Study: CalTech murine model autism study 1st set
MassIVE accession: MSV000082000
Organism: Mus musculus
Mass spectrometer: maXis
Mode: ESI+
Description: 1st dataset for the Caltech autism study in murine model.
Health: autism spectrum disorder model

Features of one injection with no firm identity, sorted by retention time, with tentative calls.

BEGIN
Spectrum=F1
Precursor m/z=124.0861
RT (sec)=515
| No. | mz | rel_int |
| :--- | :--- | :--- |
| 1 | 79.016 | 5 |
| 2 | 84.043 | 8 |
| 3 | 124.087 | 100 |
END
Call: Ion formula probably C6H10N3+. This scan alone may not settle the call.

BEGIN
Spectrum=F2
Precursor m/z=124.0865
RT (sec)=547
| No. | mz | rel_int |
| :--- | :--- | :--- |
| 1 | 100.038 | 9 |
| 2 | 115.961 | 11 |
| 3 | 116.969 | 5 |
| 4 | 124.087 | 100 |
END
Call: Ion formula probably C6H10N3+.

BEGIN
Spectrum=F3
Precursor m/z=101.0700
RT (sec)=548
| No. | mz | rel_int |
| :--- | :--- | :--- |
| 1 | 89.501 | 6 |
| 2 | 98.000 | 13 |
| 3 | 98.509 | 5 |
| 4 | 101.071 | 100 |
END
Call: Ion formula probably C4H9N2O+. This scan alone may not settle the call.

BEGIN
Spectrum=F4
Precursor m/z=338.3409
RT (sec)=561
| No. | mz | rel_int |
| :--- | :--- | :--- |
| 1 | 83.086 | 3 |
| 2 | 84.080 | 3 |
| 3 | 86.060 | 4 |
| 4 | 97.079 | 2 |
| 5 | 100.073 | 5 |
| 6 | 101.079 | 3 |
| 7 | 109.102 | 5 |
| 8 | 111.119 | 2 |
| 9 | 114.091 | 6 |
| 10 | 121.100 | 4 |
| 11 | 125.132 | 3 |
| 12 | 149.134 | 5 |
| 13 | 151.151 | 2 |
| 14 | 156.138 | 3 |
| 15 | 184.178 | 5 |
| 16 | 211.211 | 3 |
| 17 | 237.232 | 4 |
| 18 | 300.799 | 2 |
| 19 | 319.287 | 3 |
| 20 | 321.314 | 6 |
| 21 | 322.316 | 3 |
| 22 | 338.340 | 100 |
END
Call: Ion formula probably C22H44NO+.

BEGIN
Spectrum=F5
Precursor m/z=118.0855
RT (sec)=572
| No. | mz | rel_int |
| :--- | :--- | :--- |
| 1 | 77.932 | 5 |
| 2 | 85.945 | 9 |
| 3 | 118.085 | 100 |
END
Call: The ion is C5H12NO2+.

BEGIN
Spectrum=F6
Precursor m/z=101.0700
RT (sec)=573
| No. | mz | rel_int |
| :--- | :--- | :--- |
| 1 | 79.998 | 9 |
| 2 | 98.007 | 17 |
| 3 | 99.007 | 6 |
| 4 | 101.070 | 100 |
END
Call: The ion is C4H9N2O+. This scan alone may not settle the call.

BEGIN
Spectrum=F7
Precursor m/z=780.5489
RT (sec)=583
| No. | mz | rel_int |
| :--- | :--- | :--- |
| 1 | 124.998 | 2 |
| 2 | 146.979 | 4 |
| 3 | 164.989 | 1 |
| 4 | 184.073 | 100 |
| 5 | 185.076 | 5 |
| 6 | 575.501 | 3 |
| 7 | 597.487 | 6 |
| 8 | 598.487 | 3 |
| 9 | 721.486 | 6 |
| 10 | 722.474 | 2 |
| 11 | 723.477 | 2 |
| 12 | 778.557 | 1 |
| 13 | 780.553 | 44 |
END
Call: Ion formula probably C42H80NNaO8P+. Class: Glycerophospholipids.

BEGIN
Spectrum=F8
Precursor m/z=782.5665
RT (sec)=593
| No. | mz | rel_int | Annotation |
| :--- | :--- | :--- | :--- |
| 1 | 86.095 | 1 |  |
| 2 | 125.000 | 3 |  |
| 3 | 146.981 | 4 |  |
| 4 | 184.032 | 1 |  |
| 5 | 184.073 | 100 | C5H15NO4P+ |
| 6 | 185.076 | 5 |  |
| 7 | 597.483 | 4 |  |
| 8 | 721.482 | 3 |  |
| 9 | 722.478 | 1 |  |
| 10 | 779.498 | 1 |  |
| 11 | 780.553 | 15 |  |
| 12 | 782.564 | 13 | C44H81NO8P+ (precursor) |
END
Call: Ion formula probably C44H81NO8P+. Class: Glycerophospholipids.
